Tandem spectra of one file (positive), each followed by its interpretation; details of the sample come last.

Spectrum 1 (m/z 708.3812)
pico 55.0552 intens. 41 (C4H7+); pico 67.0551 intens. 77 (C5H7+); pico 79.0550 intens. 71 (C6H7+); pico 81.0343 intens. 100 (C5H5O+); pico 81.0707 intens. 75 (C6H9+); pico 83.0499 intens. 43 (C5H7O+); pico 91.0549 intens. 69 (C7H7+); pico 93.0706 intens. 53 (C7H9+); pico 95.0498 intens. 44 (C6H7O+); pico 163.1120 intens. 41 (C11H15O+); pico 193.1227 intens. 69 (C12H17O2+); pico 211.1332 intens. 63 (C12H19O3+); pico 267.1595 intens. 44 (C15H23O4+); pico 285.1698 intens. 47 (C15H25O5+)
Assignment: Ion C33H58NO15+, likely [M+NH4]+ of C33H54O15; structure open. Estimated probability 0.85. CE 27.5.

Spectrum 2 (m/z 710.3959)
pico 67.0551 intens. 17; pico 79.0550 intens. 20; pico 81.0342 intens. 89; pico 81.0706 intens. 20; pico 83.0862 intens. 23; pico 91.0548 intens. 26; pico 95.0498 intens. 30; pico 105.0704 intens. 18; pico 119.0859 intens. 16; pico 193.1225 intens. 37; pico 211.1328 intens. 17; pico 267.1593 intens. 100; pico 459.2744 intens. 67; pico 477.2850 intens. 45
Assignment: Small ions: 119.0859 C9H11+, 105.0704 C8H9+, 95.0498 C6H7O+, 91.0548 C7H7+. Possible markers: 91.0548 (benzyl or tropylium). CE 27.5.

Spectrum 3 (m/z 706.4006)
pico 79.0550 intens. 17 (C6H7+); pico 81.0342 intens. 84 (C5H5O+); pico 81.0705 intens. 19 (C6H9+); pico 83.0862 intens. 19 (C6H11+); pico 91.0549 intens. 22 (C7H7+); pico 95.0497 intens. 27 (C6H7O+); pico 105.0704 intens. 17 (C8H9+); pico 119.0858 intens. 16 (C9H11+); pico 193.1225 intens. 31 (C12H17O2+); pico 211.1329 intens. 16 (C12H19O3+); pico 267.1593 intens. 100 (C15H23O4+); pico 285.1699 intens. 18 (C15H25O5+); pico 459.2746 intens. 75; pico 477.2850 intens. 47
Assignment: Ion C34H60NO14+, likely [M+NH4]+ of C34H56O14; structure open. Estimated probability 0.78. CE 27.5.

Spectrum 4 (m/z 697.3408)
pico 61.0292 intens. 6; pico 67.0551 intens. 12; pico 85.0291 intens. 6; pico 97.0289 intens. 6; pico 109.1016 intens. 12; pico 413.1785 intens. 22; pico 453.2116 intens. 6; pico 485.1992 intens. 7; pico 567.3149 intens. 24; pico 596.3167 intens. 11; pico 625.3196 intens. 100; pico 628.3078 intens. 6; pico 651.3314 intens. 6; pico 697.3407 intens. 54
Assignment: Tentative formulas, best first: C33H54NaO14+ (score 0.29, explains 72%). Small ions: 109.1016 C8H13+, 97.0289 C5H5O2+. CE 27.5.

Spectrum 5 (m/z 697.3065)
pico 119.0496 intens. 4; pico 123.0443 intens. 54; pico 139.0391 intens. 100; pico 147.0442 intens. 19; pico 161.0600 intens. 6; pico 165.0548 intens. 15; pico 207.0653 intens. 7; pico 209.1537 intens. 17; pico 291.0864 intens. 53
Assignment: Tentative formulas, best first: C34H49O15+ (score 0.87, explains 93%). Top candidate: [M+H]+ of C34H48O15. If C34H49O15+: fragment formulas: 291.0864 C15H15O6+, 209.1537 C13H21O2+, 207.0653 C11H11O4+, 165.0548 C9H9O3+, 161.0600 C10H9O2+, 147.0442 C9H7O2+, 139.0391 C7H7O3+, 123.0443 C7H7O2+. CE 27.5.

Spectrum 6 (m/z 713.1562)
pico 69.0343 intens. 5 (C4H5O+); pico 81.0342 intens. 4; pico 85.0291 intens. 4; pico 87.0083 intens. 4; pico 127.0392 intens. 4; pico 159.0290 intens. 4; pico 229.0497 intens. 3; pico 303.0500 intens. 100 (C15H11O7+); pico 465.1034 intens. 14 (C21H21O12+)
Assignment: [M+H]+ of C30H32O20; a weak lead is O=C(O)CC(=O)OCC1OC(Oc2c(-c3ccc(OC4OC(CO)C(O)C(O)C4O)c(O)c3)oc3cc(O)cc(O)c3c2=O)C(O)C(O)C1O or something close to it. Likely class: Flavonoids. Estimated probability 0.52. CE 27.5.
Structure candidates for C30H32O20 [M+H]+, most likely first: O=C(O)CC(=O)OCC1OC(Oc2c(-c3ccc(OC4OC(CO)C(O)C(O)C4O)c(O)c3)oc3cc(O)cc(O)c3c2=O)C(O)C(O)C1O, p=12%; other, p=88%

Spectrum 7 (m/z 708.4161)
pico 67.0551 intens. 65 (C5H7+); pico 79.0549 intens. 32 (C6H7+); pico 81.0342 intens. 47 (C5H5O+); pico 81.0706 intens. 100 (C6H9+); pico 91.0548 intens. 46 (C7H7+); pico 93.0704 intens. 29 (C7H9+); pico 105.0703 intens. 28 (C8H9+); pico 193.1225 intens. 30 (C12H17O2+); pico 211.1328 intens. 33 (C12H19O3+); pico 435.2740 intens. 29; pico 453.2846 intens. 77 (C25H41O7+); pico 461.2899 intens. 49; pico 479.3008 intens. 56; pico 511.3269 intens. 62 (C28H47O8+)
Assignment: Ion C34H62NO14+, likely [M+NH4]+ of C34H58O14; structure open. Estimated probability 0.86. CE 27.5.

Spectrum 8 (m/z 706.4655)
pico 60.0817 intens. 6 (C3H10N+); pico 71.0738 intens. 4; pico 86.0971 intens. 32 (C5H12N+); pico 125.0001 intens. 21 (C2H6O4P+); pico 184.0735 intens. 100 (C5H15NO4P+); pico 706.4663 intens. 10 (C36H69NO10P+ (precursor))
Assignment: The ion is C36H69NO10P+. Estimated probability 0.98. CE 27.5.

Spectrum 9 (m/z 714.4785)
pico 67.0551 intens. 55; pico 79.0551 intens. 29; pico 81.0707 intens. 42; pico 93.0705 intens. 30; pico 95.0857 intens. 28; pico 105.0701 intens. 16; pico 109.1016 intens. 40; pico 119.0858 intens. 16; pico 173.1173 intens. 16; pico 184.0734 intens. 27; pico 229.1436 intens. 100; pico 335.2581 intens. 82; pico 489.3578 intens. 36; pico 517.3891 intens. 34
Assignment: Small ions: 173.1173 C9H17O3+, 119.0858 C9H11+, 109.1016 C8H13+, 105.0701 C8H9+, 95.0857 C7H11+, 93.0705 C7H9+. CE 27.5.

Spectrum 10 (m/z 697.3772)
pico 61.0293 intens. 3 (C2H5O2+); pico 67.0551 intens. 6 (C5H7+); pico 69.0344 intens. 3 (C4H5O+); pico 71.0500 intens. 3 (C4H7O+); pico 73.0292 intens. 3 (C3H5O2+); pico 81.0706 intens. 7 (C6H9+); pico 85.0291 intens. 5 (C4H5O2+); pico 93.0705 intens. 4 (C7H9+); pico 97.0290 intens. 4 (C5H5O2+); pico 243.0844 intens. 3 (C9H16NaO6+); pico 453.2098 intens. 9 (C21H34NaO9+); pico 485.2367 intens. 7 (C22H38NaO10+); pico 625.3199 intens. 8 (C30H50NaO12+ loss of C4H8O); pico 697.3771 intens. 100 (C34H58NaO13+ (precursor))
Assignment: Tentative composition C34H58NaO13+. Estimated probability 0.56. CE 27.5.

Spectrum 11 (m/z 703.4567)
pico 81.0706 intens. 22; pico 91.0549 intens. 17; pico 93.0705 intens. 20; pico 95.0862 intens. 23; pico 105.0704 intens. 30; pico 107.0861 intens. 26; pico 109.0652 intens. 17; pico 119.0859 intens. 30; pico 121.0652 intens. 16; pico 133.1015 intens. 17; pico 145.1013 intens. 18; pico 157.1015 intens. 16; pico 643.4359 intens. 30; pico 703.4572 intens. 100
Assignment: Tentative formulas, best first: C44H63O7+ (score 0.59, explains 90%). Top candidate: [M+H]+ of C44H62O7. If C44H63O7+: fragments: 643.4359 C42H59O5+, 157.1015 C12H13+, 145.1013 C11H13+, 133.1015 C10H13+, 121.0652 C8H9O+, 119.0859 C9H11+, 109.0652 C7H9O+, 107.0861 C8H11+, 105.0704 C8H9+, 95.0862 C7H11+, 93.0705 C7H9+, 91.0549 C7H7+, 81.0706 C6H9+. Precursor loses C2H4O2 to 643.4359. CE 27.5.

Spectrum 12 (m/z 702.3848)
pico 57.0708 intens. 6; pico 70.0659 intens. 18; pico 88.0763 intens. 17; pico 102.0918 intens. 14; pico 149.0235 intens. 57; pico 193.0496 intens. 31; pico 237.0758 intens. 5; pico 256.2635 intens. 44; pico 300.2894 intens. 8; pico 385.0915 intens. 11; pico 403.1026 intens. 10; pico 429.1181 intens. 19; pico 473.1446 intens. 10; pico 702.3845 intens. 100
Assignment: Tentative formulas, best first: C38H56NO11+ (score 0.58, explains 80%). If C38H56NO11+: peaks explained: 473.1446 C24H25O10+, 429.1181 C22H21O9+, 403.1026 C20H19O9+, 385.0915 C20H17O8+, 300.2894 C18H38NO2+, 256.2635 C16H34NO+, 237.0758 C12H13O5+, 193.0496 C10H9O4+, 149.0235 C8H5O3+, 102.0918 C5H12NO+, 88.0763 C4H10NO+, 70.0659 C4H8N+, 57.0708 C4H9+. CE 27.5.

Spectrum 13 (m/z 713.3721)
pico 61.0293 intens. 3 (C2H5O2+); pico 67.0551 intens. 3 (C5H7+); pico 69.0344 intens. 2 (C4H5O+); pico 79.0549 intens. 2 (C6H7+); pico 81.0342 intens. 4 (C5H5O+); pico 81.0705 intens. 4 (C6H9+); pico 85.0291 intens. 4 (C4H5O2+); pico 91.0395 intens. 2 (C3H7O3+); pico 93.0705 intens. 3 (C7H9+); pico 97.0289 intens. 3 (C5H5O2+); pico 283.1523 intens. 4 (C13H24NaO5+); pico 453.2097 intens. 10 (C21H34NaO9+); pico 501.2308 intens. 12 (C22H38NaO11+); pico 713.3720 intens. 100 (C34H58NaO14+ (precursor))
Assignment: Tentative composition C34H58NaO14+. Estimated probability 0.63. CE 27.5.

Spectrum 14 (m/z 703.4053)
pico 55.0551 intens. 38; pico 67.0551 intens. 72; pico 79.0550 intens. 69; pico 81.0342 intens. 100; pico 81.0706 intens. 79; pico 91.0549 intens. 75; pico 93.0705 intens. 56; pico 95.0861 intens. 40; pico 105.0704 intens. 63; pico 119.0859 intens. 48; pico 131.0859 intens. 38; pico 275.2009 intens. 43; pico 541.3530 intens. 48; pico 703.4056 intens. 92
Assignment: Precursor loses C6H10O5 to 541.3530. Small ions: 131.0859 C10H11+, 119.0859 C9H11+, 105.0704 C8H9+, 95.0861 C7H11+, 93.0705 C7H9+, 91.0549 C7H7+. Possible markers: 91.0549 (benzyl or tropylium). CE 27.5.

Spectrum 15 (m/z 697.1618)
pico 69.0344 intens. 3; pico 71.0500 intens. 7 (C4H7O+); pico 81.0343 intens. 4; pico 85.0291 intens. 8 (C4H5O2+); pico 97.0290 intens. 4 (C5H5O2+); pico 229.0498 intens. 4; pico 231.0503 intens. 5 (C9H11O7+); pico 303.0501 intens. 100 (C15H11O7+)
Assignment: [M+H]+ of C30H32O19; a weak lead is Quercetin 3-(6''-malonylneohesperidoside), CC1OC(OC2C(Oc3c(-c4ccc(O)c(O)c4)oc4cc(O)cc(O)c4c3=O)OC(COC(=O)CC(=O)O)C(O)C2O)C(O)C(O)C1O or something close to it. Estimated probability 0.53. CE 27.5.
Structure candidates for C30H32O19 [M+H]+, most likely first: CC1OC(Oc2cc(O)c3c(=O)c(OC4OC(COC(=O)CC(=O)O)C(O)C(O)C4O)c(-c4ccc(O)c(O)c4)oc3c2)C(O)C(O)C1O, p=30%; Quercetin 3-(6''-malonylneohesperidoside), CC1OC(OC2C(Oc3c(-c4ccc(O)c(O)c4)oc4cc(O)cc(O)c4c3=O)OC(COC(=O)CC(=O)O)C(O)C2O)C(O)C(O)C1O, p=24%; other, p=46%

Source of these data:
Source given for the study: Biancaea decapetala
MS platform: Q Exactive
Project: Reference metabolome of Biancaea decapetala, several tissues, redundant spectra removed
